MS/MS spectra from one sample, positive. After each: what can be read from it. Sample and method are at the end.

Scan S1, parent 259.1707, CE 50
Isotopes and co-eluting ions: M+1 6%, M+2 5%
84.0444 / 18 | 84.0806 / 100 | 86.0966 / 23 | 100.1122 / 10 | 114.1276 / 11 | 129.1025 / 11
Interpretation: No annotation. Observed at 16.2 min.

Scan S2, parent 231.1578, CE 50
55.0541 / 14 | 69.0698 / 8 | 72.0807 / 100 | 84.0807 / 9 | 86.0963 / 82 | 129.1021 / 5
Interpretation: Fragments with one fitting formula: 86.0963 C5H12N+, 84.0807 C5H10N+, 72.0807 C4H10N+, 69.0698 C5H9+, 55.0541 C4H7+. Possible markers: 86.0963 (leucine or isoleucine immonium). The spectrum may be mixed. Observed at 16.2 min.

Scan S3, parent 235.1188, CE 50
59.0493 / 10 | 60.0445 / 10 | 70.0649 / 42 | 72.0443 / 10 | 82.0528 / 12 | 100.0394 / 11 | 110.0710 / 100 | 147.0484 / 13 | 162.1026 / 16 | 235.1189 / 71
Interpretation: [M+H]+ of C11H14N4O2, probably Cyclo(his-pro), O=C1C(Cc2cnc[nH]2)N=C(O)C2CCCN12. Likely class: Carboxylic acids and derivatives. The spectrum may be mixed. Observed at 16.2 min.
Possible structures for C11H14N4O2 [M+H]+ (probability): Cyclo(his-pro), O=C1C(Cc2cnc[nH]2)N=C(O)C2CCCN12: 0.83 | not listed: 0.17
Annotated peaks: m/z 59.0493 C3H7O+ | m/z 60.0445 C2H6NO+ | m/z 70.0649 C4H8N+ pyrrolinium (proline/pyrrolidine immonium) | m/z 72.0443 C3H6NO+ | m/z 100.0394 C4H6NO2+ | m/z 110.0710 C5H8N3+ histidine immonium | m/z 162.1026 C9H12N3+ | m/z 235.1189 C11H15N4O2+ precursor

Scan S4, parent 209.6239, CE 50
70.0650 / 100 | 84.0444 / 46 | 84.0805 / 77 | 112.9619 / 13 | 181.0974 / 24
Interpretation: Not annotated. The spectrum may be mixed. Observed at 16.2 min.

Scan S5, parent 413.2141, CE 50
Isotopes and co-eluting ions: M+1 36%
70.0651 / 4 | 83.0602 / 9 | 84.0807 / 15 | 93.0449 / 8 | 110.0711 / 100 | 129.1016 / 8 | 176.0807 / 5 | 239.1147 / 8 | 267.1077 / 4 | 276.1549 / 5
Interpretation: Tentatively NCCCCC(NC(=O)C(N)Cc1cnc[nH]1)C(=O)NC(CCC(=O)O)C(=O)O or a related isomer (C17H28N6O6, [M+H]+). Likely class: Polypeptides. Observed at 16.2 min.
Possible structures for C17H28N6O6 [M+H]+ (probability): NCCCCC(NC(=O)C(N)Cc1cnc[nH]1)C(=O)NC(CCC(=O)O)C(=O)O: 0.59 | not listed: 0.41
Annotated peaks: m/z 70.0651 C4H8N+ | m/z 83.0602 C4H7N2+ | m/z 84.0807 C5H10N+ | m/z 93.0449 C5H5N2+ | m/z 110.0711 C5H8N3+ | m/z 129.1016 C6H13N2O+ | m/z 267.1077 C11H15N4O4+ | m/z 276.1549 C11H22N3O5+

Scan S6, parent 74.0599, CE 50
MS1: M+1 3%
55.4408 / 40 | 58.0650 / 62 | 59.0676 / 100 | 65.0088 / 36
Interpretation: The ion is C3H8NO+. A better scan would help confirm this. Much of the strong signal is not assigned to this ion. Observed at 16.2 min.

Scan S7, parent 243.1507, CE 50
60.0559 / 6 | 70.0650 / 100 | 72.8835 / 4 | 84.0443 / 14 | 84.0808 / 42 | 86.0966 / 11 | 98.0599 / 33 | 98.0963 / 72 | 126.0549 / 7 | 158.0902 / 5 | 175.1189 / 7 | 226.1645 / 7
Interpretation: Ion formula probably C12H21N2O3+. What was isolated is the M+2 isotope of that ion. The spectrum may be mixed. Observed at 16.2 min.

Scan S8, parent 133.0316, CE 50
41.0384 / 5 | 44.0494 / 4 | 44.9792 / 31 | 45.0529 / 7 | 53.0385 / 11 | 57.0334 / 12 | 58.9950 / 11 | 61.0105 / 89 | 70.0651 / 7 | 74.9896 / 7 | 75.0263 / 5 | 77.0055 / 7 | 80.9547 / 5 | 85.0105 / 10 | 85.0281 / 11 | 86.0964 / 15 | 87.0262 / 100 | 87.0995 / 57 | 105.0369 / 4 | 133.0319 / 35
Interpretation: Mass differences fit CH2O2 to 87.0262. Fragments with one fitting formula: 85.0281 C4H5O2+, 57.0334 C3H5O+, 53.0385 C4H5+, 41.0384 C3H5+. The spectrum may be mixed. Observed at 16.2 min.

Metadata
Organism: Escherichia coli
Acquired on: Thermo Orbitrap Exploris 240
Dose: 4x MIC
Material: culture supernatant
Time: 0 h
Strain: clinical isolate
Dataset: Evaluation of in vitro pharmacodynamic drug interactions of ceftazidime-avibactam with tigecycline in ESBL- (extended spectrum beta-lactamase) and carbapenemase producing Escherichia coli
